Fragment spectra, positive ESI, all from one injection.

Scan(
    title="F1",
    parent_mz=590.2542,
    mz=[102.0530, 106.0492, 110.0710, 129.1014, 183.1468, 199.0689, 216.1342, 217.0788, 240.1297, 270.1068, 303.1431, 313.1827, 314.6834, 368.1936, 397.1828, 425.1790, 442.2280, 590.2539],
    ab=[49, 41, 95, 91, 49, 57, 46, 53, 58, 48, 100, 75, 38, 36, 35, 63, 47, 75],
    assignment=["", "C3H8NO3+", "C5H8N3+", "", "", "", "C9H18N3O3+", "", "C6H18N5O5+", "C11H16N3O5+", "", "", "", "", "", "", "C19H32N5O7+", "C26H36N7O9+ precursor"]
)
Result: C26H36N7O9+; most likely C26H35N7O9 as [M+H]+. No structure assigned. Likely class: Polypeptides. A better scan would help confirm this. Retention 170 s.
Possible structures for C26H35N7O9 [M+H]+ (probability): CC(NC(=O)C(CO)NC(=O)C(N)CCC(=O)O)C(=O)NC(Cc1cnc[nH]1)C(=O)NC(Cc1ccccc1)C(=O)O (in silico), p=19% | something else, p=81%

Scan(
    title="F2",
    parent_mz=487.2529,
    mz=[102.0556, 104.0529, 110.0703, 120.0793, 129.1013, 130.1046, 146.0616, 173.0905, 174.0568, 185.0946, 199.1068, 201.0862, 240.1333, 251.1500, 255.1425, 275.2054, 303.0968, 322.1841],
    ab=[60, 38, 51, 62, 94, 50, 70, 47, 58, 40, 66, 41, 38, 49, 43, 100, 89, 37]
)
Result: Small ions: 110.0703 C5H8N3+, 102.0556 C4H8NO2+. Commonly read as 110.0703 (histidine immonium), though other structures fit. Retention 172 s.

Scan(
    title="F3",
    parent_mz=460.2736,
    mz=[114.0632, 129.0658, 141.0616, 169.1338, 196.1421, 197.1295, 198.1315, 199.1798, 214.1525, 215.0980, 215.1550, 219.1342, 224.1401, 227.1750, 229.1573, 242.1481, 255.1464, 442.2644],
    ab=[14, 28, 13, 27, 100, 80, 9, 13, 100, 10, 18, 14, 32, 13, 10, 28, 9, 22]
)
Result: C20H38N5O7+; most likely C20H37N5O7 as [M+H]+. No structure assigned. Retention 119 s.

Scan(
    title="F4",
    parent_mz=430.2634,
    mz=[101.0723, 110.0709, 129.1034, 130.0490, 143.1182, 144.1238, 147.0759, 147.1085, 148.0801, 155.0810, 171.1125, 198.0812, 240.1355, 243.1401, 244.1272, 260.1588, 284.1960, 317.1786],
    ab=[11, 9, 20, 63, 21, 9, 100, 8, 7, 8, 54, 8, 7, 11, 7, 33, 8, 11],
    assignment=["", "C5H8N3+", "", "C5H8NO3+", "C7H15N2O+", "", "C5H11N2O3+", "", "", "C7H11N2O2+", "C8H15N2O2+", "", "", "", "C10H18N3O4+", "C11H22N3O4+", "C14H26N3O3+", ""]
)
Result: Best ion formula, uncertain: C19H36N5O6+. Retention 169 s.

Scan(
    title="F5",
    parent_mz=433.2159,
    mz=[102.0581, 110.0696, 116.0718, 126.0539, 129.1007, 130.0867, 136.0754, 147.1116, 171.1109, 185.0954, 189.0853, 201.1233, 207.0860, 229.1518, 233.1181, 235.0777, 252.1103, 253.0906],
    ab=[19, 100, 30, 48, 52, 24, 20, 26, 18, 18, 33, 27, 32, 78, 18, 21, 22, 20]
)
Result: Small ions: 147.1116 C6H15N2O2+, 130.0867 C6H12NO2+. Retention 178 s.

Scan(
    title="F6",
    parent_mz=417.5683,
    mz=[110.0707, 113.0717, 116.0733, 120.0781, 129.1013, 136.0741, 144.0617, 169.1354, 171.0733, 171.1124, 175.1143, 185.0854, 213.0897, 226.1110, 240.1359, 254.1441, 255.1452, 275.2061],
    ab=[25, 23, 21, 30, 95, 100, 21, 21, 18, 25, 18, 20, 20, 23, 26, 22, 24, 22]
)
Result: Small ions: 113.0717 C5H9N2O+. Retention 156 s.

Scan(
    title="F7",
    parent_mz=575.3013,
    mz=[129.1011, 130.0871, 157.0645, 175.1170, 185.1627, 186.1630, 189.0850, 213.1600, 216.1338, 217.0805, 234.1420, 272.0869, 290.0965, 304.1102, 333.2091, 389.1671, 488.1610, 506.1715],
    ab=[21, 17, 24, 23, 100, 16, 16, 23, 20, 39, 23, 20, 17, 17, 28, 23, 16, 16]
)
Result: No annotation. Retention 166 s.

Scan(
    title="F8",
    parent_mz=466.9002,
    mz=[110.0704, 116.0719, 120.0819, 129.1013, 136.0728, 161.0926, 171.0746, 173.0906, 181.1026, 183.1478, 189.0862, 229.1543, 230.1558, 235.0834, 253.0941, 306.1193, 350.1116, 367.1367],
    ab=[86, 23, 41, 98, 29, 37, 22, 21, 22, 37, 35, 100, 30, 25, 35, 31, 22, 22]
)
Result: Small ions: 110.0704 C5H8N3+. Commonly read as 110.0704 (histidine immonium), though other structures fit. Retention 178 s.

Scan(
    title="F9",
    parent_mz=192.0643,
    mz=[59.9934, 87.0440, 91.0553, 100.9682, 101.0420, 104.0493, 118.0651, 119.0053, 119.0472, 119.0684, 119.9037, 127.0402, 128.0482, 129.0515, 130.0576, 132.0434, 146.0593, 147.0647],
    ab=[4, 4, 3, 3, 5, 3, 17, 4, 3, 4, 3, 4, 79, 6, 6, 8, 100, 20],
    assignment=["", "", "", "", "", "", "C8H8N+", "", "", "", "", "", "C9H6N+", "", "", "C8H6NO+", "C9H8NO+", ""]
)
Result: [M+H]+ of C10H9NO3, probably (2-oxo-2,3-dihydro-1H-indol-3-yl)acetic acid, O=C(O)CC1C(O)=Nc2ccccc21. Likely class: Indoles and derivatives. Retention 165 s.
Possible structures for C10H9NO3 [M+H]+ (probability): (2-oxo-2,3-dihydro-1H-indol-3-yl)acetic acid, O=C(O)CC1C(O)=Nc2ccccc21, p=86% | something else, p=14%

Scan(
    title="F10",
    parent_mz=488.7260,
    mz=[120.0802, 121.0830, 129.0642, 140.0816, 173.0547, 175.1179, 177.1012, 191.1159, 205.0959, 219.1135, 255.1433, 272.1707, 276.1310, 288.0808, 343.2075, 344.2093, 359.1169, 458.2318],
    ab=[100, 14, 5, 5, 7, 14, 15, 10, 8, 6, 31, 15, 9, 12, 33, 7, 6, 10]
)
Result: Small ions: 173.0547 C6H9N2O4+, 120.0802 C8H10N+. Commonly read as 120.0802 (phenylalanine immonium), though other structures fit. Retention 155 s.

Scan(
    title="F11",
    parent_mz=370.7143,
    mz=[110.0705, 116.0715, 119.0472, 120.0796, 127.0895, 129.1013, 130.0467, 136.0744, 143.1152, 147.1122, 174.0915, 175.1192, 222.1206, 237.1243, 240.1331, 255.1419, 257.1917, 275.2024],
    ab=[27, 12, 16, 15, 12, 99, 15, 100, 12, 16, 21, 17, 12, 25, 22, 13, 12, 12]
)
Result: Small ions: 147.1122 C6H15N2O2+, 110.0705 C5H8N3+. Commonly read as 110.0705 (histidine immonium), though other structures fit. Retention 172 s.

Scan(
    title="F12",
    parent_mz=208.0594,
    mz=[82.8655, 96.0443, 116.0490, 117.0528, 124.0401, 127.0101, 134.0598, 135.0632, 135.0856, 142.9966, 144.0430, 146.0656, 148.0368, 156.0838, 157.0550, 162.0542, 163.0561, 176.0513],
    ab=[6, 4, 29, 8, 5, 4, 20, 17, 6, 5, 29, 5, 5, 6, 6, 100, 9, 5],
    assignment=["", "C5H6NO+", "C8H6N+", "", "", "", "C8H8NO+", "", "", "", "C9H6NO+", "", "", "", "", "C9H8NO2+", "", ""]
)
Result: The ion is C10H10NO4+. A better scan would help confirm this. Retention 100 s.

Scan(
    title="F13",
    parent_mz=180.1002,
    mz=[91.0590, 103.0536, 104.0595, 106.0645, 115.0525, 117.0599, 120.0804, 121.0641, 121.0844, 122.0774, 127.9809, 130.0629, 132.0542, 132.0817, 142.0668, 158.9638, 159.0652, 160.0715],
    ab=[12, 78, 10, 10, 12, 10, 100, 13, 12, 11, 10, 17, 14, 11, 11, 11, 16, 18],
    assignment=["", "C8H7+", "", "C7H8N+", "", "", "C8H10N+", "C8H9O+", "", "", "", "", "", "", "", "", "", ""]
)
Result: C10H14NO2+; most likely C10H13NO2 as [M+H]+. No structure assigned. Retention 92 s.

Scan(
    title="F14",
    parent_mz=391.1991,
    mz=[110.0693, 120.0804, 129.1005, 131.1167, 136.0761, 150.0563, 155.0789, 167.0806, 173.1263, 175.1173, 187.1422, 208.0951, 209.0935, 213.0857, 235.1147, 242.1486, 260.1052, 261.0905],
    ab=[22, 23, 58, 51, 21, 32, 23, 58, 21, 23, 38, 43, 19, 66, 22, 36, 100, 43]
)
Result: Small ions: 136.0761 C8H10NO+, 120.0804 C8H10N+. Commonly read as 136.0761 (tyrosine immonium), 120.0804 (phenylalanine immonium), though other structures fit. Retention 168 s.

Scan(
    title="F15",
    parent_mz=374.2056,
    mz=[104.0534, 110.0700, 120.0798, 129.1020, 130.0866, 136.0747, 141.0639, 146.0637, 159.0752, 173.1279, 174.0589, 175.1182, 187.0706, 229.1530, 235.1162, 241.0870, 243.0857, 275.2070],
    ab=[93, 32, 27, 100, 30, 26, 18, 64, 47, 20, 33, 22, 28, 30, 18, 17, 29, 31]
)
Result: Small ions: 130.0866 C6H12NO2+, 120.0798 C8H10N+. Commonly read as 120.0798 (phenylalanine immonium), though other structures fit. Retention 174 s.

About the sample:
Organism: Mus musculus
Instrument: maXis
Preparation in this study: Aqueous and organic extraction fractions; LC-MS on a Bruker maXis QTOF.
Sample metadata: extract: aqueous
Title: Mouse dataset
Tags: Mouse
